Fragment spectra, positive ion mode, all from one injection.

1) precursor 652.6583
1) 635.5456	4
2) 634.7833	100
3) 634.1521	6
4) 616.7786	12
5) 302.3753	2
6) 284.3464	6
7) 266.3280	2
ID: Composition C42H86NO3+; not identified further. A better scan would help confirm this. Much of the strong signal is not assigned to this ion. Retention time: 25.3 min.

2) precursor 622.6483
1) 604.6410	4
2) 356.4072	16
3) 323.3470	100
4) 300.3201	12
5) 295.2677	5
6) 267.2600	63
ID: Ion formula probably C41H84NO2+. A better scan would help confirm this. Much of the strong signal is not assigned to this ion. Retention time: 25.4 min.

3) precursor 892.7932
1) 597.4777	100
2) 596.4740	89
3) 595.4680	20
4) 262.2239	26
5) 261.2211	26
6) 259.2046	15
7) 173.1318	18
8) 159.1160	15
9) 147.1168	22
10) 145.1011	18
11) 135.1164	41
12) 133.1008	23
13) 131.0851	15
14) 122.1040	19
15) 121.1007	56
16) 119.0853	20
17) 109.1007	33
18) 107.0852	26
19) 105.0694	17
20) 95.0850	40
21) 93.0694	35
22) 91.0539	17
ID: By mass alone: 135.1164 C10H15+, 121.1007 C9H13+, 95.0850 C7H11+. Retention time: 25.7 min.

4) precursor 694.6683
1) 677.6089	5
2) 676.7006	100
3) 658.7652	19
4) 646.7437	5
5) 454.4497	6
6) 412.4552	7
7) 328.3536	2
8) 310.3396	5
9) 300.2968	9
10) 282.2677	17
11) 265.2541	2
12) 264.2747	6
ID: Composition C44H88NO4+; not identified further. A better scan would help confirm this. Much of the strong signal is not assigned to this ion. Retention time: 25.6 min.

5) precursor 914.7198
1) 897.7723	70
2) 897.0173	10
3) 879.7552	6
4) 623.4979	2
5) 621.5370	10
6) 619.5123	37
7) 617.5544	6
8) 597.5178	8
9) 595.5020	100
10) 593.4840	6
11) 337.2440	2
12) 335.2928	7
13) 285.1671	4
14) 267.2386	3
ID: Assigned ions: 621.5370 C46H69+, 335.2928 C22H39O2+. Ion formula probably C59H96NO6+. Much of the strong signal is not assigned to this ion. Retention time: 25.6 min.

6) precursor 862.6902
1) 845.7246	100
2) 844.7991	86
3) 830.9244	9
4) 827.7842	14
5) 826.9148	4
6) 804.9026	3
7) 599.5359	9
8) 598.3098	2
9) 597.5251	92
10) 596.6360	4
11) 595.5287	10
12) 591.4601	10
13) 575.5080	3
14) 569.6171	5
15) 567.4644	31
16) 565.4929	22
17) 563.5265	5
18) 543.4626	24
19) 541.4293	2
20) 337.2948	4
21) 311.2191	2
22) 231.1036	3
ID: Fragments: 595.5287 C37H71O5+, 591.4601 C36H63O6+. Ion formula probably C55H92NO6+. Retention time: 25.5 min.

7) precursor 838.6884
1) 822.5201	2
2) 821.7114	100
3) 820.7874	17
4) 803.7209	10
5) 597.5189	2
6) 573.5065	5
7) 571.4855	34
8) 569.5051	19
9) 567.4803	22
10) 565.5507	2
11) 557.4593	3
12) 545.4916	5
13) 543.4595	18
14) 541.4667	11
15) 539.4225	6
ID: Composition C53H92NO6+; not identified further. A better scan would help confirm this. Much of the strong signal is not assigned to this ion. Retention time: 25.6 min.

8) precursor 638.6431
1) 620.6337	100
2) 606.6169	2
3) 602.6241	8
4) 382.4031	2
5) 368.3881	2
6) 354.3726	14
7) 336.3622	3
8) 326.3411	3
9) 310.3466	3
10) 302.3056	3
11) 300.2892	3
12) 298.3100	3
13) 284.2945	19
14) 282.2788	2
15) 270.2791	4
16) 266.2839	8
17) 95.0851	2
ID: Main product ions: 620.6337 C41H82NO2+, 602.6241 C41H80NO+, 354.3726 C23H48NO+, 284.2945 C18H38NO+, 266.2839 C18H36N+. Probably Cer 41:0;O2, C41H83NO3, as [M+H]+. (p = 0.81). Retention time: 25.5 min.

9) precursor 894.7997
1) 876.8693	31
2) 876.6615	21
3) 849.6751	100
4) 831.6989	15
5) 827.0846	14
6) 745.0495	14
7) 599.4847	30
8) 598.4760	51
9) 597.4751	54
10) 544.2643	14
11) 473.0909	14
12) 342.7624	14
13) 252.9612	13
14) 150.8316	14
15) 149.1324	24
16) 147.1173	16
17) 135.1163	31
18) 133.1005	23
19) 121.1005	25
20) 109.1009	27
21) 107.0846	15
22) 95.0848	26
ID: By mass alone: 135.1163 C10H15+, 109.1009 C8H13+, 95.0848 C7H11+. Retention time: 25.7 min.

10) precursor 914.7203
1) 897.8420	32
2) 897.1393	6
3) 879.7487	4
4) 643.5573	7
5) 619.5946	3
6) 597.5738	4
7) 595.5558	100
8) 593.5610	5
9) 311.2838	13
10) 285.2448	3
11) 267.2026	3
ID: Ion formula probably C59H96NO6+. Retention time: 25.8 min.

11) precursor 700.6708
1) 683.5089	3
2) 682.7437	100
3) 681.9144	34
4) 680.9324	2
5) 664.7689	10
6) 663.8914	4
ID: Composition C43H88NO5+; not identified further. The selected precursor is its M+2 isotope peak. Retention time: 25.3 min.

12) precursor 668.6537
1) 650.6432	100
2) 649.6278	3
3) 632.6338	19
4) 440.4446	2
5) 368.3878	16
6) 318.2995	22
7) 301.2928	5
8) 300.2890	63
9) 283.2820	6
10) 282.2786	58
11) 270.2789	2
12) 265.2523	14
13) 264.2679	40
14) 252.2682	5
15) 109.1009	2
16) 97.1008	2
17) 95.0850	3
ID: Main product ions: 650.6432 C42H84NO3+, 300.2890 C18H38NO2+. Probably Cer 42:0;O3, C42H85NO4, as [M+H]+. (p = 0.72). Retention time: 25.4 min.

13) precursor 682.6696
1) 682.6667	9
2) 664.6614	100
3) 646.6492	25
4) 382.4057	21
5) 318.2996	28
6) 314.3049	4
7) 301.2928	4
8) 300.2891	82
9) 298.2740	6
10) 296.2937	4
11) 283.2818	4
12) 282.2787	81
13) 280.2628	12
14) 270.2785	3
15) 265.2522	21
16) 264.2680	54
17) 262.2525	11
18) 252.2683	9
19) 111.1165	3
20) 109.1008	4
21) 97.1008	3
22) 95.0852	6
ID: Fragment formulas: 318.2996 C18H40NO3+, 300.2891 C18H38NO2+, 282.2787 C18H36NO+, 264.2680 C18H34N+. Composition C43H88NO4+; not identified further. (p = 1.00). Retention time: 25.7 min.

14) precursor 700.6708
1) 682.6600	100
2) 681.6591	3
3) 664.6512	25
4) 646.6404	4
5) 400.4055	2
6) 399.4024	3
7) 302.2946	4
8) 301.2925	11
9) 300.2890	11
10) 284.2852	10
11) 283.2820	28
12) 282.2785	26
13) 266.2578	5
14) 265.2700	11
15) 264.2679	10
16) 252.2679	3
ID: Ion formula probably C43H88NO5+. The selected precursor is its M+2 isotope peak. Retention time: 25.3 min.

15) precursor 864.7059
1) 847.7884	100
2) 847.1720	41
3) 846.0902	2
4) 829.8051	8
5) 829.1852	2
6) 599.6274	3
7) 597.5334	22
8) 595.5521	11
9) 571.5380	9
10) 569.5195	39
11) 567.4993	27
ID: Composition C55H94NO6+; not identified further. A better scan would help confirm this. Much of the strong signal is not assigned to this ion. Retention time: 25.6 min.

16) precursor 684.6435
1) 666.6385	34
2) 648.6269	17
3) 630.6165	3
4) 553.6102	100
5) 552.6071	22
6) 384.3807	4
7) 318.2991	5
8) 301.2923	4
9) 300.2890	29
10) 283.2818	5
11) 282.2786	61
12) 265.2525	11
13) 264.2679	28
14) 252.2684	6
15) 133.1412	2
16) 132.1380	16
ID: Likely inorganic or metal-containing ion. A better scan would help confirm this. (p = 0.68). Retention time: 25.6 min.

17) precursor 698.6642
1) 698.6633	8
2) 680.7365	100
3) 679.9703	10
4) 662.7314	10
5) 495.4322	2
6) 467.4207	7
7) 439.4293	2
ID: Composition C43H88NO5+; not identified further. A better scan would help confirm this. Much of the strong signal is not assigned to this ion. Retention time: 25.5 min.

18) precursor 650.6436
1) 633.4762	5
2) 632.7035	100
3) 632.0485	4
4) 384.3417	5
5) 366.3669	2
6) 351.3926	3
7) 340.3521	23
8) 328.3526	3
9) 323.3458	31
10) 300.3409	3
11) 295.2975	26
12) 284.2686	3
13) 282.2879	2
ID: Ion formula probably C42H84NO3+. A better scan would help confirm this. Retention time: 25.6 min.

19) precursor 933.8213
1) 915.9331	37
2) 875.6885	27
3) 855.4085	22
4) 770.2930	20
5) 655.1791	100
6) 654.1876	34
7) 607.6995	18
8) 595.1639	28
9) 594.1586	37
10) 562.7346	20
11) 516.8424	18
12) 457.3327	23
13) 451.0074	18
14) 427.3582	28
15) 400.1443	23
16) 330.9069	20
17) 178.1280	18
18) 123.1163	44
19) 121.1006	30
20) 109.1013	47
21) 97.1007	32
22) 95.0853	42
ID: By mass alone: 123.1163 C9H15+, 109.1013 C8H13+, 95.0853 C7H11+. Retention time: 25.8 min.

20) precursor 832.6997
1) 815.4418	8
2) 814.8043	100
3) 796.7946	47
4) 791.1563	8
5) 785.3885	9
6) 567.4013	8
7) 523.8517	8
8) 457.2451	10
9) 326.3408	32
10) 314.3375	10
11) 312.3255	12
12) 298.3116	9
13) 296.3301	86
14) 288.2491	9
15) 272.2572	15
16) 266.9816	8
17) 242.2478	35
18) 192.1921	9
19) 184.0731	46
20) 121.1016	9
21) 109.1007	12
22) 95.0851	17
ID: By mass alone: 109.1007 C8H13+, 95.0851 C7H11+. Retention time: 25.8 min.

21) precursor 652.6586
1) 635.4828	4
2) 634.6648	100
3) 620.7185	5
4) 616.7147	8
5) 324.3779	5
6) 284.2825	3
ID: Ion formula probably C42H86NO3+. Much of the strong signal is not assigned to this ion. Retention time: 25.5 min.

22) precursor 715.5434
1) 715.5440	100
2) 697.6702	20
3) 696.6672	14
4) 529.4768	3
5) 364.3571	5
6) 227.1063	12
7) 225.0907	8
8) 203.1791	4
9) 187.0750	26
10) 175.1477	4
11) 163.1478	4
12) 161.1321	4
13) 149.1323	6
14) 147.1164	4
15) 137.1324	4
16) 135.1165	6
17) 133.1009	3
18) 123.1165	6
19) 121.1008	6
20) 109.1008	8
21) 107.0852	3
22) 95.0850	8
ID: Fragments: 227.1063 C15H15O2+, 187.0750 C12H11O2+. Ion formula probably C51H71O2+. (p = 0.58). Retention time: 25.5 min.

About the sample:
Source given for the study: soil microbial community
Acquired on: LTQ Orbitrap Velos Pro
Sample metadata: time: 10 min after wet-up; method: LC-MS/MS positive mode, reversed-phase lipidomics; treatment: rewetting with water to 19% gravimetric water; material: arid grassland soil
Data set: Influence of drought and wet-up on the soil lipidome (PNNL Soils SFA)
Keywords: soil lipidomics, drought, wet-up
